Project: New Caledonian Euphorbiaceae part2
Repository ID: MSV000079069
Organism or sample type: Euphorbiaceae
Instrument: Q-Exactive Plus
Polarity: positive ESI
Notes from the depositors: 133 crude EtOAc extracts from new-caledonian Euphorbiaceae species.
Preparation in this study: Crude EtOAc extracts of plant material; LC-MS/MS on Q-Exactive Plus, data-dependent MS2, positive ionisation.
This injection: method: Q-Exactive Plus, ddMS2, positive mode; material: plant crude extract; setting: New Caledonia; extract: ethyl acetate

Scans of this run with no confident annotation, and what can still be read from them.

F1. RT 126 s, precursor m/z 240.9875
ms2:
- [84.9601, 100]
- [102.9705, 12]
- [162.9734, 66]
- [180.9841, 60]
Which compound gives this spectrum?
Reads as inorganic or metal-containing ion. Estimated probability 0.80.

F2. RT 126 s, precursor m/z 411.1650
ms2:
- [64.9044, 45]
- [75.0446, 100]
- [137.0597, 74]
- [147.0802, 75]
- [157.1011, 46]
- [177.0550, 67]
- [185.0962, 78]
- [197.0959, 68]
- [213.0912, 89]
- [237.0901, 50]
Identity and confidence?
Small ions: 157.1011 C12H13+, 75.0446 C3H7O2+. No confident formula. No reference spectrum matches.

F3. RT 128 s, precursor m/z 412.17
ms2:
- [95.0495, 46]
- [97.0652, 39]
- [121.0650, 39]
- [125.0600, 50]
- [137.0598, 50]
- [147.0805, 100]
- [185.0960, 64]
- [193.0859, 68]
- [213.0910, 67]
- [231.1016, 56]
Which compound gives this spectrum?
Small ions: 125.0600 C7H9O2+, 121.0650 C8H9O+, 97.0652 C6H9O+, 95.0495 C6H7O+. No confident formula. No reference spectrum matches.

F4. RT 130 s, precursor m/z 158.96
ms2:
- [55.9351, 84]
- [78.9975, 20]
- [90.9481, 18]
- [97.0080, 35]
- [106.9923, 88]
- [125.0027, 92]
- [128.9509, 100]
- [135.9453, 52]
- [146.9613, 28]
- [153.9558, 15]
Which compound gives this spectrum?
Reads as inorganic or metal-containing ion. Estimated probability 0.80.

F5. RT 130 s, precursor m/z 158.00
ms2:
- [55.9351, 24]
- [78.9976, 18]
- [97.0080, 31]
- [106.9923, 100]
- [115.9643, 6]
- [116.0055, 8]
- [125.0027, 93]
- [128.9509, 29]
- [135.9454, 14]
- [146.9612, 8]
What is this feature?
Reads as inorganic or metal-containing ion. Estimated probability 0.80.

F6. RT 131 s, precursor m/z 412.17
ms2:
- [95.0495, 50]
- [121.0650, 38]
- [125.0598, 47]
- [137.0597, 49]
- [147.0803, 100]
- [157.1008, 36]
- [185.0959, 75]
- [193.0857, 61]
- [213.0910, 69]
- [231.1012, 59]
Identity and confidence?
Small ions: 125.0598 C7H9O2+, 121.0650 C8H9O+, 95.0495 C6H7O+. No confident formula. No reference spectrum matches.

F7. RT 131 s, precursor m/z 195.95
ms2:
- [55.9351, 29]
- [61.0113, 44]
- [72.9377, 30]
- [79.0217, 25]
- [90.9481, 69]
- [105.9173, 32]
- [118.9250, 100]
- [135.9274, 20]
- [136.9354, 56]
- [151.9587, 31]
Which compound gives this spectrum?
Reads as inorganic or metal-containing ion. Estimated probability 0.80.

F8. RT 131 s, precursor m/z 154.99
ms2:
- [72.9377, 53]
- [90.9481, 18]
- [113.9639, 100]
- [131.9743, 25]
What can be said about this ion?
Reads as inorganic or metal-containing ion. Estimated probability 0.80.

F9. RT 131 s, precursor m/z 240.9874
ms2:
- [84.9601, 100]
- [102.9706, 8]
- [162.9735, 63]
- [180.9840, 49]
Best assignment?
Reads as inorganic or metal-containing ion. Estimated probability 0.80.

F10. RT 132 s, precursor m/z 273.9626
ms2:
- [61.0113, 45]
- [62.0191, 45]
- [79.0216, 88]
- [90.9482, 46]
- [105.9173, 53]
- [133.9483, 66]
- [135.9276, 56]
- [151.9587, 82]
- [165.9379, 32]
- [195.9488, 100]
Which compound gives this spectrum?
Reads as inorganic or metal-containing ion. Estimated probability 0.80.

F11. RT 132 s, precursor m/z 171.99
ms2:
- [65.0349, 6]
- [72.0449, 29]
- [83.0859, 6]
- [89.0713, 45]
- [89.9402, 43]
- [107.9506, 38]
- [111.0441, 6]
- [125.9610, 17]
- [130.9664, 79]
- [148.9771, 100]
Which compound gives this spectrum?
Reads as inorganic or metal-containing ion. Estimated probability 0.80.

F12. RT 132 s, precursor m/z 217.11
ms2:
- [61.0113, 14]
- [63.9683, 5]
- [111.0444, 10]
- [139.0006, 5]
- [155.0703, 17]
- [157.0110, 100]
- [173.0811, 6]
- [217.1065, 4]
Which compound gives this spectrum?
No confident formula. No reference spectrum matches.

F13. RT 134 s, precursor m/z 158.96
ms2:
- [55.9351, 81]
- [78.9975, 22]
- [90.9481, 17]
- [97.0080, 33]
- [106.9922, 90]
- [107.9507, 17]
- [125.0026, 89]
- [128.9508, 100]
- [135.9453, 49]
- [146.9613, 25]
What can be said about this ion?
Reads as inorganic or metal-containing ion. Estimated probability 0.80.

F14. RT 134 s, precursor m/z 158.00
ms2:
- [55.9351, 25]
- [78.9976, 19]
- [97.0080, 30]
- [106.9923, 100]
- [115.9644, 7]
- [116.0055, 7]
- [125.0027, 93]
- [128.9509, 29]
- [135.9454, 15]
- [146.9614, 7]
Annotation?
Reads as inorganic or metal-containing ion. Estimated probability 0.80.

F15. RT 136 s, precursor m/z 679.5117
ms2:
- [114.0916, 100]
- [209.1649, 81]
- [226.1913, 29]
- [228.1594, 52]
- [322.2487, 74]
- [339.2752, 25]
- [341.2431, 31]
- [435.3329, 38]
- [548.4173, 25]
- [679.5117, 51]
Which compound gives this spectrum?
Small ions: 114.0916 C6H12NO+. No confident formula. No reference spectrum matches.

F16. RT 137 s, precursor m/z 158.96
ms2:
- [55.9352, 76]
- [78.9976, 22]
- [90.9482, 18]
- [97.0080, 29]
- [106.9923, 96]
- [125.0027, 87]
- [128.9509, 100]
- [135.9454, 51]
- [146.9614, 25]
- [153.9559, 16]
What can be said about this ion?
Reads as inorganic or metal-containing ion. Estimated probability 0.80.

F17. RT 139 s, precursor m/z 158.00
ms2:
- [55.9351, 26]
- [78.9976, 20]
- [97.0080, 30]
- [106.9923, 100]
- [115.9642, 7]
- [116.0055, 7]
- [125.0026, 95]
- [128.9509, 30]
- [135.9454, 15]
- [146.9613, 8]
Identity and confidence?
Reads as inorganic or metal-containing ion. Estimated probability 0.80.

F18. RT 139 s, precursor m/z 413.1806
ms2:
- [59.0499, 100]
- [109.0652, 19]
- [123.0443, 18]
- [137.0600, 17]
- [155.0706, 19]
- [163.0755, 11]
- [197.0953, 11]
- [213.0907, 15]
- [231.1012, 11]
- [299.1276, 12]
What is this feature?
Small ions: 155.0706 C8H11O3+, 137.0600 C8H9O2+, 123.0443 C7H7O2+, 109.0652 C7H9O+. No confident formula. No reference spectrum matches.

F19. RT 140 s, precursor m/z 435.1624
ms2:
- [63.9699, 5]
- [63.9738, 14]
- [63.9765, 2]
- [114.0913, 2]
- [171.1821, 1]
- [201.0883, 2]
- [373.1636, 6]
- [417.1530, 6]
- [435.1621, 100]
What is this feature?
Small ions: 114.0913 C6H12NO+. No confident formula. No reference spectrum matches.

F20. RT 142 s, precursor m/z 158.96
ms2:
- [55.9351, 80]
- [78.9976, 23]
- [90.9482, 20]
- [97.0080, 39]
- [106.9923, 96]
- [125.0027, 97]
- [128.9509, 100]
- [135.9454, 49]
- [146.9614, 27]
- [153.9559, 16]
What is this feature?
Reads as inorganic or metal-containing ion. Estimated probability 0.80.

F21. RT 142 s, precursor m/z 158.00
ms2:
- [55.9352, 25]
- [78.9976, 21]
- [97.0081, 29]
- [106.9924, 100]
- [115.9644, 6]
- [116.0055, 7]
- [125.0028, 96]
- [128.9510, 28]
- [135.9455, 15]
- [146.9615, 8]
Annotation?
Reads as inorganic or metal-containing ion. Estimated probability 0.80.

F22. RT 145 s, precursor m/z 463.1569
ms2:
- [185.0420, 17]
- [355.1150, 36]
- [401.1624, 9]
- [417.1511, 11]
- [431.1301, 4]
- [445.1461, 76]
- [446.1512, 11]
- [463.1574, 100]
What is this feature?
No confident formula. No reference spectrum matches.

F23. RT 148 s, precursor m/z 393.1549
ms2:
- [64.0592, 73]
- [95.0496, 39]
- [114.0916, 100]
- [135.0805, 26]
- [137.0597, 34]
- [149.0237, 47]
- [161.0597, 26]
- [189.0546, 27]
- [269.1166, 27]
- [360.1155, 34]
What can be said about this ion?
Small ions: 135.0805 C9H11O+, 114.0916 C6H12NO+, 95.0496 C6H7O+. No confident formula. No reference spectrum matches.

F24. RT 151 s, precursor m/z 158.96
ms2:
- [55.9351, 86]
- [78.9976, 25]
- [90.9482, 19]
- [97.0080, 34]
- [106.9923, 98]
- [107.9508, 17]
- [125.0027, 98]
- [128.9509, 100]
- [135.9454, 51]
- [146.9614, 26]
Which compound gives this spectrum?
Reads as inorganic or metal-containing ion. Estimated probability 0.80.

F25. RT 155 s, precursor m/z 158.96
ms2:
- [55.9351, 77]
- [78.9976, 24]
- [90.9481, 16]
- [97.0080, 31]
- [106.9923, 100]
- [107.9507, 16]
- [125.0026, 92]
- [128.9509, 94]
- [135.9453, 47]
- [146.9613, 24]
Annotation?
Reads as inorganic or metal-containing ion. Estimated probability 0.80.

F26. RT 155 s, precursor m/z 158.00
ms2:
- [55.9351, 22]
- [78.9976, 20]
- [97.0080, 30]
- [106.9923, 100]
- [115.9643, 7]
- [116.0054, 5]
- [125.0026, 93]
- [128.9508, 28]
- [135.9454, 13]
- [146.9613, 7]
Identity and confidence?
Reads as inorganic or metal-containing ion. Estimated probability 0.80.

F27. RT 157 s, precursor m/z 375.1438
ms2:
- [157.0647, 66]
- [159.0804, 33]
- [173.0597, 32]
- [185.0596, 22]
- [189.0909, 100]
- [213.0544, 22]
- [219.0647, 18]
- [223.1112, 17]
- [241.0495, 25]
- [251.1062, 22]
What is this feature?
No confident formula. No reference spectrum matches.

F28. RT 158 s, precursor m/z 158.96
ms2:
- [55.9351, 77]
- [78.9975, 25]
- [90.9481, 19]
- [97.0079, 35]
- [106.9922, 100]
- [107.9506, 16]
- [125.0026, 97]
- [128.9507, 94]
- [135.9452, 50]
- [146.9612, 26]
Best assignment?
Reads as inorganic or metal-containing ion. Estimated probability 0.80.

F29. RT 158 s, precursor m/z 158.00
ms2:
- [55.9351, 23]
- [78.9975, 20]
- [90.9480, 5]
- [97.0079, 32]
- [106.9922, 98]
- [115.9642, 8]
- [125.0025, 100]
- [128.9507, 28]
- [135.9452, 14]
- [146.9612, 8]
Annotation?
Reads as inorganic or metal-containing ion. Estimated probability 0.80.

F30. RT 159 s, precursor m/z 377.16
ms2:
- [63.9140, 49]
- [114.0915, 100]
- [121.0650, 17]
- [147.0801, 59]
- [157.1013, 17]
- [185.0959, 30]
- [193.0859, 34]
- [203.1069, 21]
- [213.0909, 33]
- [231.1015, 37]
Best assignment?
Small ions: 157.1013 C12H13+, 121.0650 C8H9O+, 114.0915 C6H12NO+. No confident formula. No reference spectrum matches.
